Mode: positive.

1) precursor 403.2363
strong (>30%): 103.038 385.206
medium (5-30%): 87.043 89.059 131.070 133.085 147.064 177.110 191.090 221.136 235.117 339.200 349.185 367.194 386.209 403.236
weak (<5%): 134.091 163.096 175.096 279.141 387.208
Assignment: Likely magnesium adduct ion: MgC14H36N4O6Na+. (p = 0.73). Observed at 2.5 min.

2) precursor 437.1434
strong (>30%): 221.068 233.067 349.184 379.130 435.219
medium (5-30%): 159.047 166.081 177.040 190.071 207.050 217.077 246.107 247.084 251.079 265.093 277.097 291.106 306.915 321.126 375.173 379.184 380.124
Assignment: Formula: undetermined. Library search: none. Observed at 2.6 min.

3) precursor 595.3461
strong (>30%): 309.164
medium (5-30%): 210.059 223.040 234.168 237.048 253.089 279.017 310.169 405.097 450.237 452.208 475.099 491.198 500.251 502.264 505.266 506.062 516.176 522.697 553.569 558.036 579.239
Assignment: Ion formula probably C30H52NaO10+. This scan alone may not settle the call. (p = 0.80). Observed at 2.4 min.
Peak assignments: 309.164 C24H21+

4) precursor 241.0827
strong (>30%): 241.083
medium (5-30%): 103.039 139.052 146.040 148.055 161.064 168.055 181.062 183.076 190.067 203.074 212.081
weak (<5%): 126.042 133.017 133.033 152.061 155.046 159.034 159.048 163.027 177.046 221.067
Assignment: Neutral losses: C2H4O2 to 181.062. Low-mass fragments fit 168.055 C10H6N3+, 103.039 C4H7O3+. Formula: undetermined. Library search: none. Observed at 2.7 min.

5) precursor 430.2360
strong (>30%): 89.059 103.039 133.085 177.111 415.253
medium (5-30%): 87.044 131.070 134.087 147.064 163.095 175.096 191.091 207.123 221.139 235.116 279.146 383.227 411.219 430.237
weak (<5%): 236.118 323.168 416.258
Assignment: Ranked ion formulas (unconfirmed): C20H36N3O5S+ (88% of fragment height). The first would be C20H35N3O5S as [M+H]+. Under C20H36N3O5S+: fragment formulas: 207.123 C9H19O5+, 191.091 C8H15O5+, 175.096 C8H15O4+, 131.070 C6H11O3+, 103.039 C4H7O3+, 87.044 C4H7O2+. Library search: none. Observed at 2.6 min.

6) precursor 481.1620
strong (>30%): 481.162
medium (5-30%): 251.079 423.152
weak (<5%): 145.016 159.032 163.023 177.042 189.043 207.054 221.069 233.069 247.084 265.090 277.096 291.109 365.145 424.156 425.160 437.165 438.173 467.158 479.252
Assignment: Likely metal adduct ion. (p = 0.63). Observed at 2.7 min.

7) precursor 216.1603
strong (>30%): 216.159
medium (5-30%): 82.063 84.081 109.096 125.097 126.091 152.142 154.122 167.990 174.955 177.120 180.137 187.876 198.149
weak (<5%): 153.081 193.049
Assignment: Ion formula probably C11H22NO3+. This scan alone may not settle the call. Observed at 2.7 min.

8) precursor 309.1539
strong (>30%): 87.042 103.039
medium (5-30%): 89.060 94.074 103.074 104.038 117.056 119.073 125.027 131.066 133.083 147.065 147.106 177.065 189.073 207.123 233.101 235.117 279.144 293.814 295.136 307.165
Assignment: Ion formula probably C13H25O8+. (p = 0.64). Observed at 2.4 min.
Peak assignments: 279.144 C12H23O7+ | 235.117 C10H19O6+ | 233.101 C10H17O6+ | 207.123 C9H19O5+ | 147.065 C6H11O4+ | 103.039 C4H7O3+ | 89.060 C4H9O2+
Structure candidates for C13H24O8 [M+H]+, most likely first: COC(=O)CCOCCOCCOCCOCCC(=O)O 7% | O=CCOCCOCCOCCOCCOCCC(=O)O 6% | O=C(O)COCCOCCOCCOCCC1OCCO1 4% | none of these 83%

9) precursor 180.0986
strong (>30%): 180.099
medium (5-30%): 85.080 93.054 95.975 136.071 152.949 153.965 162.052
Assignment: Ion formula probably C8H15NNaO2+. This scan alone may not settle the call. Observed at 2.3 min.

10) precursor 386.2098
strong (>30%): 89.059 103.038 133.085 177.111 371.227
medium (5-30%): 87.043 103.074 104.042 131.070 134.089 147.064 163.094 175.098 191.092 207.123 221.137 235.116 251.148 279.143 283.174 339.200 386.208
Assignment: Likely magnesium adduct ion: MgC13H34N2O9+. (p = 0.74). Observed at 2.5 min.

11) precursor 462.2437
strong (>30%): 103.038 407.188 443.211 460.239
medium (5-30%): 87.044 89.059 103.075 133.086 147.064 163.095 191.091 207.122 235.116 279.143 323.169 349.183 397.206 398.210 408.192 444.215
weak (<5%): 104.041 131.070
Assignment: Low-mass fragments fit 133.086 C6H13O3+, 103.075 C5H11O2+, 103.038 C4H7O3+, 89.059 C4H9O2+, 87.044 C4H7O2+. Formula: undetermined. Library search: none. Observed at 2.7 min.

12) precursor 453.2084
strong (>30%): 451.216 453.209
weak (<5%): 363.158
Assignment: Ion formula C18H38KO10+; adduct and structure open. This ion alone may not settle the call. Observed at 2.6 min.

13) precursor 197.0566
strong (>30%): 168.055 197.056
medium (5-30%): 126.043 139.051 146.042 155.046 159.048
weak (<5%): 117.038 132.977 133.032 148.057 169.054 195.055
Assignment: Ion formula probably C11H10NaO2+. This ion alone may not settle the call. (p = 0.77). Observed at 2.4 min.
Peak assignments: 168.055 C10H9NaO+• | 155.046 C9H8NaO+

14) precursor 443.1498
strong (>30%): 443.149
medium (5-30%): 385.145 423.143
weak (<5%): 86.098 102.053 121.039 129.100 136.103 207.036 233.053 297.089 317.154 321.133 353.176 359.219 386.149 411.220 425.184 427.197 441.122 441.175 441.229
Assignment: Neutral losses: HF to 423.143. Formula: undetermined. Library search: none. Observed at 2.6 min.

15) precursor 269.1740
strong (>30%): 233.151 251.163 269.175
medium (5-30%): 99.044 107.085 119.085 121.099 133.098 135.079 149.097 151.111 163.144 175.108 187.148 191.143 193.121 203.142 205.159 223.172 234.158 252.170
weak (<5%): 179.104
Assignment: Ion C15H25O4+, likely [M+H]+ of C15H24O4; structure open. Observed at 2.4 min.

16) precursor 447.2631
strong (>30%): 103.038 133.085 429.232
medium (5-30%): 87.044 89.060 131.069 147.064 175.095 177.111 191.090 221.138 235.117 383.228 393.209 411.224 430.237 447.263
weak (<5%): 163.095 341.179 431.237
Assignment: Low-mass fragments fit 103.038 C4H7O3+, 89.060 C4H9O2+, 87.044 C4H7O2+. Possible markers: 89.060 (polyethylene glycol unit). Formula: undetermined. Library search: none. Observed at 2.6 min.

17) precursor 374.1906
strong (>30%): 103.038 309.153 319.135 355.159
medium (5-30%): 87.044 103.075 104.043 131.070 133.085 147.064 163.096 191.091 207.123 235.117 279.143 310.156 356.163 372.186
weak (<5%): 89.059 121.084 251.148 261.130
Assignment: Low-mass fragments fit 131.070 C6H11O3+, 103.075 C5H11O2+, 103.038 C4H7O3+, 87.044 C4H7O2+. Formula: undetermined. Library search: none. Observed at 2.4 min.

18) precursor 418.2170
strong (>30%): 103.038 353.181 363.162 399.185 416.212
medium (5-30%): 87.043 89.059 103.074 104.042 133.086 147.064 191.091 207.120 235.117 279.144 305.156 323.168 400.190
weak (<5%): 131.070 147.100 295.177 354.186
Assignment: Low-mass fragments fit 133.086 C6H13O3+, 103.038 C4H7O3+, 89.059 C4H9O2+, 87.043 C4H7O2+. Formula: undetermined. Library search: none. Observed at 2.6 min.

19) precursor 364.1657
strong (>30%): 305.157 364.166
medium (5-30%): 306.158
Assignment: Ion formula probably C21H22N3O3+. This scan alone may not settle the call. Observed at 2.4 min.

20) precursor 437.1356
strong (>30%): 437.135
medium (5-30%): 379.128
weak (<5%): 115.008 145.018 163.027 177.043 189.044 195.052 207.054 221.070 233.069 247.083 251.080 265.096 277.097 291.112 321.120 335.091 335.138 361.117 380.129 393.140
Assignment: Likely metal adduct ion. (p = 0.59). Observed at 2.5 min.

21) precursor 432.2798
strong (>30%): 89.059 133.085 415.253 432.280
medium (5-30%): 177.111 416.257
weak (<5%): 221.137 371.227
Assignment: Likely Nonaethylene glycol, OCCOCCOCCOCCOCCOCCOCCOCCOCCO (C18H38O10, [M+NH4]+). Class: Organooxygen compounds. (p = 0.87). Observed at 2.6 min.
Peak assignments: 432.280 precursor | 415.253 C18H39O10+ | 221.137 C10H21O5+ | 177.111 C8H17O4+ | 133.085 C6H13O3+ | 89.059 C4H9O2+
Structure candidates for C18H38O10 [M+NH4]+, most likely first: Nonaethylene glycol, OCCOCCOCCOCCOCCOCCOCCOCCOCCO 87% | none of these 13%

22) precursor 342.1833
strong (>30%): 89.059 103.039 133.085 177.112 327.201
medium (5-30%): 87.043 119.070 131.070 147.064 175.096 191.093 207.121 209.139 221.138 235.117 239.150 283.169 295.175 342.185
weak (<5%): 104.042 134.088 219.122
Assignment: Likely magnesium adduct ion: MgC18H28N3S+. (p = 0.64). Observed at 2.4 min.

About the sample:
Organism or sample type: Homo sapiens
Acquired on: maXis impact HD
Sample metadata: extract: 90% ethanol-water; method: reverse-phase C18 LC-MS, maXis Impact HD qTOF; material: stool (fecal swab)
Study: American Gut Phase 1 - Metabolomics
